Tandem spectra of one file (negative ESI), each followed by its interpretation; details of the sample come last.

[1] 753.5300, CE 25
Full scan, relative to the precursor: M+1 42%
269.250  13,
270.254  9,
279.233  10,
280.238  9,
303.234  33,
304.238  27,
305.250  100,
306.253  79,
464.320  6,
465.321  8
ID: Ion formula probably C42H75NO8P-. Eluted at 10.5 min.

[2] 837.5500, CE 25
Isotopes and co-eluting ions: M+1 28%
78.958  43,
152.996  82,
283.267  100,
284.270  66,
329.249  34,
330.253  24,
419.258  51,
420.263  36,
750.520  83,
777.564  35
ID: Composition C46H79NO10P-; not identified further. What was isolated is the M+1 isotope of that ion. Eluted at 9.7 min.

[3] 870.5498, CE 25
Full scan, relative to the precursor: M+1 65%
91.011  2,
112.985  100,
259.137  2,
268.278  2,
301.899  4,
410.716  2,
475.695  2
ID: Ion formula probably C44H82NNaO12P-. This ion alone may not settle the call. Eluted at 9.5 min.

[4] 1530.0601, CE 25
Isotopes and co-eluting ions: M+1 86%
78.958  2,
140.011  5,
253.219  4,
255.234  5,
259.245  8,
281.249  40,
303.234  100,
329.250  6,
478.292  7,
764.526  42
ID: Composition C86H151N2O16P2-; not identified further. Likely class: Glycerophospholipids. This ion alone may not settle the call. Eluted at 9.9 min.
Fragment ions: 303.234 = C20H31O2-; 281.249 = C18H33O2-; 259.245 = C19H31-; 255.234 = C16H31O2-; 253.219 = C16H29O2-; 140.011 = C2H7NO4P-

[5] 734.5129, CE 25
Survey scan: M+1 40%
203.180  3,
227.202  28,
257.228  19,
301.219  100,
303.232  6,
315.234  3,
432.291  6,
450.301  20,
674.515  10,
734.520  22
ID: Ion formula probably C42H73NO7P-. Eluted at 10.1 min.
Fragment ions: 734.520 = C42H73NO7P- precursor; 450.301 = C22H45NO6P-; 301.219 = C20H29O2-; 257.228 = C19H29-; 227.202 = C14H27O2-

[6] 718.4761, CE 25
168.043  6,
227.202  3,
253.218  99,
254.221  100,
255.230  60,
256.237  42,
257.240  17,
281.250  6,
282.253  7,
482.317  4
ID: Composition C38H70O10P-; not identified further. What was isolated is the M+1 isotope of that ion. The spectrum may be mixed. Eluted at 9.4 min.

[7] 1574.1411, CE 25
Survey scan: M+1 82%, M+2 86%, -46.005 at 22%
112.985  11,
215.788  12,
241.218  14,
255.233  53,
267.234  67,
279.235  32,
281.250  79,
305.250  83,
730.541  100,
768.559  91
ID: Ion formula probably C86H163N2O18P2-. This ion alone may not settle the call. Eluted at 10.0 min.
Fragment ions: 305.250 = C20H33O2-; 281.250 = C18H33O2-; 267.234 = C17H31O2-; 255.233 = C16H31O2-; 241.218 = C15H29O2-

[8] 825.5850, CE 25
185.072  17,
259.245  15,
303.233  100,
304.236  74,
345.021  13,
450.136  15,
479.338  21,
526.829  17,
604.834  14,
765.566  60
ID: Ion formula probably C46H83NO9P-. What was isolated is the M+1 isotope of that ion. Eluted at 10.6 min.

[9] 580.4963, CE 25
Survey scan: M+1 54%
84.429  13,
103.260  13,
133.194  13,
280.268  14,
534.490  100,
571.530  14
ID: Composition C35H66NO5-; not identified further. Eluted at 9.7 min.
Fragment ions: 534.490 = C34H64NO3- (loss of CH2O2)

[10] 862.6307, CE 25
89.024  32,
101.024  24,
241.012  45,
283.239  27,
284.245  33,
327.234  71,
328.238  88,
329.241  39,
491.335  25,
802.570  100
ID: Ion formula probably C46H88NO13-. This ion alone may not settle the call. The spectrum may be mixed. Eluted at 9.7 min.

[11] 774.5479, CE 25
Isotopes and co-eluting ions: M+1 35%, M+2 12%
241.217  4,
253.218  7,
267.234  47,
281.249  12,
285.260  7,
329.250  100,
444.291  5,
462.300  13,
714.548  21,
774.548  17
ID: Likely the lipid PE O-40:7 (C45H78NO7P, [M-H]-). Eluted at 10.5 min.
Fragment ions: 774.548 = C45H77NO7P- precursor; 462.300 = C23H45NO6P-; 444.291 = C23H43NO5P-; 329.250 = C22H33O2-; 285.260 = C21H33-; 281.249 = C18H33O2-; 267.234 = C17H31O2-; 253.218 = C16H29O2-; 241.217 = C15H29O2-

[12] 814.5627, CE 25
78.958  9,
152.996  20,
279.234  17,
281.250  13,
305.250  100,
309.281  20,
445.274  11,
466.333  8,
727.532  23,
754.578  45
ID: Ion formula probably C42H82NNaO10P-. This ion alone may not settle the call. The spectrum may be mixed. Eluted at 10.8 min.
Fragment ions: 727.532 = C41H76O8P- (loss of CH6NNaO2); 466.333 = C23H49NO6P-; 309.281 = C20H37O2-; 305.250 = C20H33O2-; 281.250 = C18H33O2-; 279.234 = C18H31O2-

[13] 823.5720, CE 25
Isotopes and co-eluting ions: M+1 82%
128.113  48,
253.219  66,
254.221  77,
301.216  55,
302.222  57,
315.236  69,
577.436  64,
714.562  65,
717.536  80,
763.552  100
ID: Ion formula probably C46H81NO9P-. What was isolated is the M+1 isotope of that ion. Eluted at 9.6 min.

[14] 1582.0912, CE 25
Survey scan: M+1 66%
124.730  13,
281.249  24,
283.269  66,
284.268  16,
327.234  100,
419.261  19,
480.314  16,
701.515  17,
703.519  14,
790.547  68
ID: Composition C90H155N2O16P2-; not identified further. This ion alone may not settle the call. Some main peaks are unassigned, so the spectrum may be mixed. Eluted at 10.7 min.

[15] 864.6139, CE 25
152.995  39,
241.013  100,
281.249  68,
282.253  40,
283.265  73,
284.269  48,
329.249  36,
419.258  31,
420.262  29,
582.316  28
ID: Ion formula probably C49H87NO9P-. The spectrum may be mixed. Eluted at 10.4 min.
Fragment ions: 419.258 = C21H40O6P-; 329.249 = C22H33O2-; 283.265 = C18H35O2-; 281.249 = C18H33O2-; 241.013 = C6H10O8P-; 152.995 = C3H6O5P-

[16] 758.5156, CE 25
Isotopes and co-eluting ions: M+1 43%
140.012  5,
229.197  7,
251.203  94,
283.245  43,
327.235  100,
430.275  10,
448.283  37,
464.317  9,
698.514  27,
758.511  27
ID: Candidate ion formulas, none certain: C45H73ClNO6- 0.15. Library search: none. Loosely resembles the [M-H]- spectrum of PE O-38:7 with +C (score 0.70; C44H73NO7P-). Eluted at 9.5 min.

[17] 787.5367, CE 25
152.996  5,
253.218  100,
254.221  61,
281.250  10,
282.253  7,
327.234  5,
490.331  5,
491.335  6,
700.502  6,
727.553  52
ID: Ion formula probably C42H77NO10P-. What was isolated is the M+1 isotope of that ion. The spectrum may be mixed. Eluted at 10.0 min.

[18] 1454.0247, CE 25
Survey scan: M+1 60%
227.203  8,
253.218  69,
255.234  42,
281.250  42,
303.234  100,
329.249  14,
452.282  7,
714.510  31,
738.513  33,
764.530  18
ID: Ion formula probably C80H147N2O16P2-. Eluted at 9.8 min.
Fragment ions: 452.282 = C28H38NO4-; 303.234 = C20H31O2-; 281.250 = C18H33O2-; 255.234 = C16H31O2-; 253.218 = C16H29O2-; 227.203 = C14H27O2-

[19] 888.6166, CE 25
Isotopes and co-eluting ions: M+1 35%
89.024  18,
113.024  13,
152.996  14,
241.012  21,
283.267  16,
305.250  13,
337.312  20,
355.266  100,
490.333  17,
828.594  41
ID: A weak lead: PC O-42:8, C50H86NO7P, [M+HCOO]-. Eluted at 10.4 min.
Fragment ions: 828.594 = C49H83NO7P- (loss of C2H4O2); 355.266 = C24H35O2-; 337.312 = C22H41O2-; 305.250 = C20H33O2-; 241.012 = C6H10O8P-; 152.996 = C3H6O5P-; 113.024 = C5H5O3-

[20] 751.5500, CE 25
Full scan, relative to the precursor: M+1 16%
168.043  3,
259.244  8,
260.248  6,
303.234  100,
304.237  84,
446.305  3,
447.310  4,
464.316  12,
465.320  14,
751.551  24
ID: Lipid PE O-38:5 (C43H78NO7P, [M-H]-); chains and positions are not fixed. What was isolated is the M+1 isotope of that ion. Eluted at 9.9 min.

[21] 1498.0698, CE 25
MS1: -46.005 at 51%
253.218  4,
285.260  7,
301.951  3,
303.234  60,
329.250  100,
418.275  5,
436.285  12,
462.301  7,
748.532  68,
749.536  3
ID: Ion formula probably C86H151N2O14P2-. Likely class: Glycerophospholipids. This ion alone may not settle the call. Eluted at 10.4 min.
Fragment ions: 462.301 = C23H45NO6P-; 436.285 = C21H43NO6P-; 418.275 = C21H41NO5P-; 303.234 = C20H31O2-; 285.260 = C21H33-; 253.218 = C16H29O2-

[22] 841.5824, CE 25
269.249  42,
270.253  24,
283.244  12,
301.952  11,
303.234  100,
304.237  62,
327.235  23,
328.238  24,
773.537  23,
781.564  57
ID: Ion formula probably C46H83NO10P-. Eluted at 10.0 min.

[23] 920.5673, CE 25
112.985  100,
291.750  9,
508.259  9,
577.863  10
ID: Ion formula probably C48H84NNaO12P-. This ion alone may not settle the call. Eluted at 9.5 min.

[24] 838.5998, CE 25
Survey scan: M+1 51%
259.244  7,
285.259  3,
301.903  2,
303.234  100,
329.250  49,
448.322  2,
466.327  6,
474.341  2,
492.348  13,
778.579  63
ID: C47H85NO9P-; most likely C46H84NO7P as [M+HCOO]-. No structure assigned. Likely class: Glycerophospholipids. Eluted at 10.2 min.
Fragment ions: 778.579 = C45H81NO7P- (loss of C2H4O2); 492.348 = C25H51NO6P-; 329.250 = C22H33O2-; 303.234 = C20H31O2-; 259.244 = C19H31-

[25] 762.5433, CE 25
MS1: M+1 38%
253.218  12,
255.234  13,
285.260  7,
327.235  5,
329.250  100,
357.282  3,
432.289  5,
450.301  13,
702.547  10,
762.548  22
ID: Ion formula probably C44H77NO7P-. Eluted at 10.7 min.
Fragment ions: 762.548 = C44H77NO7P- precursor; 450.301 = C22H45NO6P-; 432.289 = C22H43NO5P-; 329.250 = C22H33O2-; 327.235 = C22H31O2-; 285.260 = C21H33-; 255.234 = C16H31O2-; 253.218 = C16H29O2-

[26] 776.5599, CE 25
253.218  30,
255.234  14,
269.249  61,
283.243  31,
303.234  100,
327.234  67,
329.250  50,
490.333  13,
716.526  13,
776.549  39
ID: C45H79NO7P-; most likely C45H80NO7P as [M-H]-. No structure assigned. The spectrum may be mixed. Eluted at 10.0 min.
Fragment ions: 490.333 = C25H49NO6P-; 329.250 = C22H33O2-; 327.234 = C22H31O2-; 303.234 = C20H31O2-; 283.243 = C21H31-; 269.249 = C17H33O2-; 255.234 = C16H31O2-; 253.218 = C16H29O2-

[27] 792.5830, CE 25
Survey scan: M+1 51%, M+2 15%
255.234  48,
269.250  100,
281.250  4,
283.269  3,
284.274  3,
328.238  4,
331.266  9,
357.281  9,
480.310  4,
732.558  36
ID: C42H83NO10P-; most likely C41H82NO8P as [M+HCOO]-. No structure assigned. Likely class: Glycerophospholipids. Eluted at 10.7 min.
Fragment ions: 732.558 = C40H79NO8P- (loss of C2H4O2); 480.310 = C23H47NO7P-; 357.281 = C24H37O2-; 331.266 = C22H35O2-; 281.250 = C18H33O2-; 269.250 = C17H33O2-; 255.234 = C16H31O2-

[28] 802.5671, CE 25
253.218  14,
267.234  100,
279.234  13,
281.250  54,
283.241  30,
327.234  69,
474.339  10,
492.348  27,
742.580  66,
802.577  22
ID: C43H81NO10P-; most likely C43H82NO10P as [M-H]-. No structure assigned. Likely class: Glycerophospholipids. The spectrum may be mixed. Eluted at 10.7 min.
Fragment ions: 492.348 = C25H51NO6P-; 327.234 = C22H31O2-; 281.250 = C18H33O2-; 279.234 = C18H31O2-; 267.234 = C17H31O2-; 253.218 = C16H29O2-

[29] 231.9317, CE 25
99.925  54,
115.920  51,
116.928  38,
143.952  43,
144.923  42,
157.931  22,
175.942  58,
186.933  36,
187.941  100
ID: Likely inorganic or metal-containing ion. Eluted at 9.4 min.

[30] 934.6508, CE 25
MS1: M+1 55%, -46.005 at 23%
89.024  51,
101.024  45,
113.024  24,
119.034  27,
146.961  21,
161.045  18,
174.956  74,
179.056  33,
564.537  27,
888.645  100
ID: Composition C49H92NO15-; not identified further. Eluted at 10.5 min.

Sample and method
Organism: Homo sapiens
MS platform: ABI Sciex 6600 TripleTOF
Material: Cultured cells
Genotype: wild type
Strain: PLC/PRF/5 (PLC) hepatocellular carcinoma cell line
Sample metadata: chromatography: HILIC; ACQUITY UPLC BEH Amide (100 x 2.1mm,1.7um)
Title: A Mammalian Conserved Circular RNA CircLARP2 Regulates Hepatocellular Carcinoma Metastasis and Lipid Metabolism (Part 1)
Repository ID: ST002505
